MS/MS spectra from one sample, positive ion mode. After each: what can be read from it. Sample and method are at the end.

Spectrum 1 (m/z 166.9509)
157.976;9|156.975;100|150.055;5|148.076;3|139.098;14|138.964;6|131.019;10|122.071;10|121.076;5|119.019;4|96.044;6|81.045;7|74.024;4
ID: No confident match or formula. It comes off at 0.3 min.

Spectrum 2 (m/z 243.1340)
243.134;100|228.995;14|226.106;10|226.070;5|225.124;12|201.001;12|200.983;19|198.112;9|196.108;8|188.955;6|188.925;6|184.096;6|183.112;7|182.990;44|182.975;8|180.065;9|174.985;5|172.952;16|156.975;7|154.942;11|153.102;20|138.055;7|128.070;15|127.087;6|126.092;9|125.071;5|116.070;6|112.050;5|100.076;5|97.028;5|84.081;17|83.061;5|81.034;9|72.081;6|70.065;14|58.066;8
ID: Tentative composition C11H19N2O4+. It comes off at 0.3 min.

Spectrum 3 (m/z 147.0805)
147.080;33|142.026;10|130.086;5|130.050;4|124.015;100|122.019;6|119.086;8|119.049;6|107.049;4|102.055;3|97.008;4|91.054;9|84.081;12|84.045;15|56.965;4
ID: By mass alone: 119.086 C9H11+, 91.054 C7H7+, 84.081 C5H10N+. It comes off at 0.5 min.

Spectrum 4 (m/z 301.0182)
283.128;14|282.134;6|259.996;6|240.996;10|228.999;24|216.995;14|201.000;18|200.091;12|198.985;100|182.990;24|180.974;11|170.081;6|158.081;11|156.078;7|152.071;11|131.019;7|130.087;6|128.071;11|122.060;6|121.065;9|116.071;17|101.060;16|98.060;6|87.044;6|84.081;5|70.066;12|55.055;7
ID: By mass alone: 98.060 C5H8NO+, 87.044 C4H7O2+, 84.081 C5H10N+, 70.066 C4H8N+. It comes off at 0.4 min.

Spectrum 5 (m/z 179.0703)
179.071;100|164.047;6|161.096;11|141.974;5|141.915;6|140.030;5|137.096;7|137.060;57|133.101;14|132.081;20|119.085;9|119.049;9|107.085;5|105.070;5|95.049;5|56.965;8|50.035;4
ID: C10H11O3+; most likely C10H10O3 as [M+H]+. No structure assigned. It comes off at 2.6 min.
Annotated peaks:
  179.071 C10H11O3+ (precursor)
  164.047 C9H8O3+•
  137.060 C8H9O2+ (loss of C2H2O)
  119.049 C8H7O+ (loss of C2H4O2)
  107.085 C8H11+ (loss of C2O3)
  105.070 C8H9+ (loss of C2H2O3)
  95.049 C6H7O+ (loss of C4H4O2)

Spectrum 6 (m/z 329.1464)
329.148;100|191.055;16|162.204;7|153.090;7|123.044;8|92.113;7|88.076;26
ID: C16H22N2NaO4+; most likely C16H22N2O4 as [M+Na]+. No structure assigned. A better scan would help confirm this. It comes off at 3.1 min.
Chance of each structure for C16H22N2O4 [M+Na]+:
  inproquone, CCCOC1=C(N2CC2)C(=O)C(OCCC)=C(N2CC2)C1=O: 17%
  something else: 83%
Annotated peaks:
  329.148 C16H22N2NaO4+ (precursor)
  191.055 C8H10NNaO3+•
  123.044 C7H7O2+
  88.076 C4H10NO+

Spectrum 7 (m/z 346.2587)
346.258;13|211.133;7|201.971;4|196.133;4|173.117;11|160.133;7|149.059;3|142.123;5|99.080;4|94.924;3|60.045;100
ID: Tentative composition C18H36NO5+. A better scan would help confirm this. It comes off at 3.7 min.
Annotated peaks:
  346.258 C18H36NO5+ (precursor)
  173.117 C9H17O3+
  160.133 C8H18NO2+
  142.123 C8H16NO+
  60.045 C2H6NO+

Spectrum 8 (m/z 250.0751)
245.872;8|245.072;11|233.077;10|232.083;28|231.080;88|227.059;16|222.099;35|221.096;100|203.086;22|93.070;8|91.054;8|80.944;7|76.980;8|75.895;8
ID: By mass alone: 93.070 C7H9+, 91.054 C7H7+. It comes off at 3.2 min.

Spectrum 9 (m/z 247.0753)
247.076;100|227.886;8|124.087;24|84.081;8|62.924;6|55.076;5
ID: By mass alone: 84.081 C5H10N+. Often a marker: 84.081 (lysine or pipecolate immonium); isomers are possible. It comes off at 3.2 min.

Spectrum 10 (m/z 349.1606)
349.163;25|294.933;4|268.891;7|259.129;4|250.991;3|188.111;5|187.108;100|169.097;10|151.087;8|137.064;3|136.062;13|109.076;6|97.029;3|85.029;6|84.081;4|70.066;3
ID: Tentative composition C14H25N2O8+. Another ion of the same compound would help confirm this. It comes off at 0.4 min.
Annotated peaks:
  349.163 C14H25N2O8+ (precursor)
  187.108 C8H15N2O3+
  169.097 C8H13N2O2+
  151.087 C8H11N2O+
  109.076 C6H9N2+
  85.029 C4H5O2+

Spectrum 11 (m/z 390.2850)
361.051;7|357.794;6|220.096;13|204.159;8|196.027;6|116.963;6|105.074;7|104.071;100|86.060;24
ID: Tentative composition C20H40NO6+. A better scan would help confirm this. It comes off at 3.8 min.
Chance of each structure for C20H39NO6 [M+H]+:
  sphingofungin B, CCCCCCC(O)CCCCCCC=CC(O)C(O)C(O)C(N)C(=O)O: 11%
  something else: 89%
Annotated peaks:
  204.159 C10H22NO3+
  104.071 C4H10NO2+
  86.060 C4H8NO+

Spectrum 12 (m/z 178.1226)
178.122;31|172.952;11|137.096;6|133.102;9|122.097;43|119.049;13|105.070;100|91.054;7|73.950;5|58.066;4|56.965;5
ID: [M+H]+ of C11H15NO, probably N-Phenethylpropionamide, CCC(=O)NCCc1ccccc1. Class: Benzene and substituted derivatives. It comes off at 3.4 min.
Chance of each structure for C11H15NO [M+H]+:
  N-Phenethylpropionamide, CCC(=O)NCCc1ccccc1: 75%
  something else: 25%
Annotated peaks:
  178.122 C11H16NO+ (precursor)
  137.096 C9H13O+ (loss of C2H3N)
  133.102 C10H13+ (loss of CH3NO)
  122.097 C8H12N+ (piece *NCCc1ccccc1)
  119.049 C8H7O+ (loss of C3H9N)
  105.070 C8H9+ (piece *CCc1ccccc1)
  91.054 C7H7+ benzyl/tropylium

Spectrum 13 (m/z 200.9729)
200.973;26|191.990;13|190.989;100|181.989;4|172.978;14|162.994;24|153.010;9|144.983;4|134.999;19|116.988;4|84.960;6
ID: Reads as calcium adduct ion (CaC8H3NO3+). It comes off at 0.2 min.

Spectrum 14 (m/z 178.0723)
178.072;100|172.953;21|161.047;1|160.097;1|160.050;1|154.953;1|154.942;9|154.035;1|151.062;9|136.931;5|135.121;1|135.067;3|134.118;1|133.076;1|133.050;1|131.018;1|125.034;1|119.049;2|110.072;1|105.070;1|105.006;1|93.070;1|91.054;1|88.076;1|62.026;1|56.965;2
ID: Tentative composition C7H8N5O+. Another ion of the same compound would help confirm this. It comes off at 0.4 min.

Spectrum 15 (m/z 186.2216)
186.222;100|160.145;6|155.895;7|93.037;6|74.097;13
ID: Ion formula C12H28N+; adduct and structure open. It comes off at 3.9 min.

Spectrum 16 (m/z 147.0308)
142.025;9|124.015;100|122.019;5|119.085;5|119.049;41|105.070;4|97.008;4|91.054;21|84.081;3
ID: Unknown. It comes off at 2.7 min.

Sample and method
Source given for the study: Rhinoceros
MS platform: Q Exactive
Preparation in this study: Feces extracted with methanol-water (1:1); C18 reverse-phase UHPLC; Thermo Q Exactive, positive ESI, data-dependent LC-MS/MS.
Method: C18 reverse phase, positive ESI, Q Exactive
Data set: SD Zoo - Rhino fecal samples 2019
